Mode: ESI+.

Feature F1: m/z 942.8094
1. 67.0551	55.3 (C5H7+)
2. 69.0707	34.9 (C5H9+)
3. 71.0864	25.0 (C5H11+)
4. 79.0550	32.2 (C6H7+)
5. 81.0706	71.4 (C6H9+)
6. 83.0863	30.9 (C6H11+)
7. 91.0550	30.7 (C7H7+)
8. 93.0705	35.1 (C7H9+)
9. 95.0862	64.8 (C7H11+)
10. 105.0704	27.2 (C8H9+)
11. 107.0862	25.2 (C8H11+)
12. 109.1018	27.1 (C8H13+)
13. 121.1016	30.7 (C9H13+)
14. 277.2165	67.7 (C18H29O2+)
15. 603.5345	63.5 (C39H71O4+)
16. 604.5394	45.9
17. 615.4985	100.0 (C39H67O5+)
18. 907.7787	24.9 (C59H103O6+ (loss of H2O + NH3))
Interpretation: Tentative composition C59H108NO7+. Eluted at 12.0 min.

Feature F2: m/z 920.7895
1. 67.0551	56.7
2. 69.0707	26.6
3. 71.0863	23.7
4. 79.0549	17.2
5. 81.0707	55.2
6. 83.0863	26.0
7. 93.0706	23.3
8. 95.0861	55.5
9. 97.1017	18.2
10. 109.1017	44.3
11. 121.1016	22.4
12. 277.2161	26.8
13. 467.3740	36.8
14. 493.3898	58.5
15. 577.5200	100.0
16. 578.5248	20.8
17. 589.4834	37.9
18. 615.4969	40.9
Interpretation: By mass alone: 121.1016 C9H13+, 109.1017 C8H13+, 97.1017 C7H13+, 95.0861 C7H11+, 93.0706 C7H9+, 83.0863 C6H11+, 81.0707 C6H9+, 79.0549 C6H7+, 71.0863 C5H11+, 69.0707 C5H9+, 67.0551 C5H7+. Eluted at 12.0 min.

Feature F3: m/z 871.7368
1. 67.0551	25.2 (C5H7+)
2. 69.0707	22.9 (C5H9+)
3. 79.0550	18.8 (C6H7+)
4. 81.0342	14.7 (C5H5O+)
5. 81.0706	30.9 (C6H9+)
6. 83.0863	13.3 (C6H11+)
7. 93.0706	27.6 (C7H9+)
8. 95.0497	15.1 (C6H7O+)
9. 95.0862	23.1 (C7H11+)
10. 105.0704	14.8 (C8H9+)
11. 107.0861	18.4 (C8H11+)
12. 109.1016	14.4 (C8H13+)
13. 151.1119	20.8 (C10H15O+)
14. 277.2165	100.0 (C18H29O2+)
15. 577.5197	27.6 (C37H69O4+)
16. 589.4839	37.5 (C37H65O5+)
17. 615.4994	41.1 (C39H67O5+)
18. 616.5029	13.2
Interpretation: Ion C55H99O7+, likely [M+H]+ of C55H98O7; structure open. Class: Glycerolipids. A better scan would help confirm this. Confidence 0.83. Eluted at 12.0 min.

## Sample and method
Source: Homo sapiens
Preparation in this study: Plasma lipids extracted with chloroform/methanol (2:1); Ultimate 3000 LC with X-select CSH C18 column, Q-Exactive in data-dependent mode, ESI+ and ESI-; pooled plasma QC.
Extract: chloroform/methanol (2:1)
Material: plasma
Study: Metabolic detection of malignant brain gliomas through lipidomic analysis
Tags: Malignant brain gliomas, Lipidomics
